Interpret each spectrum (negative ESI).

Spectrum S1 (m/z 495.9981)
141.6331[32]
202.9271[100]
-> Likely inorganic or metal-containing ion. A better scan would help confirm this. tR 82 s. Energy setting: 30.

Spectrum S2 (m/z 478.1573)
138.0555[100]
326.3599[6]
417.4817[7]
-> Tentative composition C19H28NO13-. tR 204 s. Energy setting: 30.
Peak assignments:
- 138.0555 C7H8NO2-

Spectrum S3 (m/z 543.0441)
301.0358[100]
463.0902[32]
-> Likely formula C21H20O15S ([M-H]-, ion C21H19O15S-). Likely class: Flavonoids. tR 206 s. Energy setting: 30.
Peak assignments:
- 301.0358 C15H9O7-

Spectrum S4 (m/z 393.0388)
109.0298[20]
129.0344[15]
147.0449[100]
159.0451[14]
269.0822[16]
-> [M+Cl]- of C18H14O8, probably O=C1OC(c2ccc(O)c(O)c2)C2C(=O)OC(c3ccc(O)c(O)c3)C12. tR 214 s. Energy setting: 30.
Peak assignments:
- 109.0298 C6H5O2- from *c1ccc(O)c(O)c1
- 129.0344 C9H5O-
- 147.0449 C9H7O2-
- 159.0451 C10H7O2-
- 269.0822 C16H13O4-
Chance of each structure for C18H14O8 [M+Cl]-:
- O=C1OC(c2ccc(O)c(O)c2)C2C(=O)OC(c3ccc(O)c(O)c3)C12 (81%)
- not listed (19%)

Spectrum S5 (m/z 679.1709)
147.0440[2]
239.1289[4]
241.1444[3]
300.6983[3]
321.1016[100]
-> Tentative formulas, best first: C34H31O15- 0.34. tR 217 s. Energy setting: 30.

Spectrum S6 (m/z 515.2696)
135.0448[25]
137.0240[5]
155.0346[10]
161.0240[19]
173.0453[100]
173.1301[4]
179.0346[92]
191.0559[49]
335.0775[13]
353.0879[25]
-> Likely multiply charged ion. Another ion of the same compound would help confirm this. The spectrum may be mixed. tR 225 s. Energy setting: 30.

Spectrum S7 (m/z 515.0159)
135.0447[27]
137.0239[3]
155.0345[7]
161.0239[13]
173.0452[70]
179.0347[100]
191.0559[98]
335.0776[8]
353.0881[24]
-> Tentative formulas, best first: C19H17O13P2- 0.76. Top candidate: [M-H]- of C19H18O13P2. Under C19H17O13P2-: assigned ions: 353.0881 C16H17O9-, 335.0776 C16H15O8-, 191.0559 C7H11O6-, 179.0347 C9H7O4-, 173.0452 C7H9O5-, 161.0239 C9H5O3-, 155.0345 C7H7O4-, 135.0447 C8H7O2-. The spectrum may be mixed. tR 227 s. Energy setting: 30.

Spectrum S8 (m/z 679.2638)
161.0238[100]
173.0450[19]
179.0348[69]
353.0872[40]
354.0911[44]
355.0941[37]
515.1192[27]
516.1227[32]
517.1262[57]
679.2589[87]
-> Tentative formulas, best first: C34H39N4O11- 0.08. The spectrum may be mixed. tR 240 s. Energy setting: 30.

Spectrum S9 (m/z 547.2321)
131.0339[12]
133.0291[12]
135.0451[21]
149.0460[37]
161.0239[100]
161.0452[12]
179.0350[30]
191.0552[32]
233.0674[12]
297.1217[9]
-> Tentative formulas, best first: C27H35N2O10- 0.11. tR 241 s. Energy setting: 30.

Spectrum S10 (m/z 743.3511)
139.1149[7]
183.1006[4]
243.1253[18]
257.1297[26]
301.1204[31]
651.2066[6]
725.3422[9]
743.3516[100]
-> Tentative formulas, best first: C40H50F3N2O8- 0.84; C37H51N4O12- 0.13. Top candidate: [M-H]- of C40H51F3N2O8. Under C40H50F3N2O8-: assigned ions: 725.3422 C40H48F3N2O7-, 243.1253 C9H20FO6-, 183.1006 C8H14F3O-. tR 258 s. Energy setting: 30.

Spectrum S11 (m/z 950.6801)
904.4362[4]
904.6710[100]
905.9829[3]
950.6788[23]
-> The ion is C50H96NO15-. Likely class: Sphingolipids. tR 263 s. Energy setting: 30.
Peak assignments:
- 904.6710 C49H94NO13-
- 950.6788 precursor

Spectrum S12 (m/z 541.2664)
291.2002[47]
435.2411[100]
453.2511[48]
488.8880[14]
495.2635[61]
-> The ion is C27H41O11-. A better scan would help confirm this. tR 264 s. Energy setting: 30.

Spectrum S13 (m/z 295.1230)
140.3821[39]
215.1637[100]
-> Tentative composition C12H23O6S-. A better scan would help confirm this. tR 271 s. Energy setting: 30.
Peak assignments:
- 215.1637 C12H23O3-

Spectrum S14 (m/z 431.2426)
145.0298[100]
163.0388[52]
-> The ion is C25H35O6-. A better scan would help confirm this. tR 346 s. Energy setting: 30.
Peak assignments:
- 145.0298 C9H5O2-
- 163.0388 C9H7O3-

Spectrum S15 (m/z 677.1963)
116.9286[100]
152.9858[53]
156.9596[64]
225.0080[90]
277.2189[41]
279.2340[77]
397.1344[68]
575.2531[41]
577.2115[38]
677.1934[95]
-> No confident match or formula. tR 399 s. Energy setting: 30.

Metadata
Organism or sample type: Ipomoea batatas
Instrument: Shimadzu LCMS-9030
Sample metadata: strain: Jane; method: reversed-phase C18, negative mode, Shimadzu LCMS-9030 qTOF; material: leaves; extract: 80% methanol; number: 3; sample source: leaves Biological Replication
Title: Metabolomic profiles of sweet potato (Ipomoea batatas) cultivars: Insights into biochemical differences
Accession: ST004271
